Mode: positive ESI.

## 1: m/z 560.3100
- ++++ [above 50% of base peak]: 70.066 [C4H8N+]	72.081 [C4H10N+]	86.097 [C5H12N+]
- +++ [15-50%]: 84.045 [C4H6NO+]	101.071 [C4H9N2O+]	129.102	173.130 [C8H17N2O2+]	201.124 [C9H17N2O3+]	213.124 [C10H17N2O3+]	272.173	310.176 [C15H24N3O4+]
- ++ [4-15%]: 84.081 [C5H10N+]	102.055 [C4H8NO2+]	110.071 [C5H8N3+]	116.071 [C5H10NO2+]	126.055 [C6H8NO2+]	130.050 [C5H8NO3+]	147.077 [C5H11N2O3+]	175.120 [C6H15N4O2+]	185.165 [C10H21N2O+]	195.113 [C10H15N2O2+]	201.088 [C8H13N2O4+]	213.160 [C11H21N2O2+]	229.118 [C10H17N2O4+]	241.083 [C10H13N2O5+]	245.114 [C10H17N2O5+]	275.897	288.119 [C11H18N3O6+]
Assignment: Tentative composition C25H46N5O7S+. This spectrum alone may not be enough to confirm it. Estimated probability 0.67. Eluted at 62 s.

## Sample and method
Source: Mus musculus
MS platform: Q Exactive
Study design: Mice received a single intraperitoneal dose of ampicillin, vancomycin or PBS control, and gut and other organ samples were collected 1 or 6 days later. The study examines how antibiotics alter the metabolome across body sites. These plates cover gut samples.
Extract: methanol-water (1:1)
Method: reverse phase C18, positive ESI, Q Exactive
Study: ABX 3D Mouse Plates 1-16
Repository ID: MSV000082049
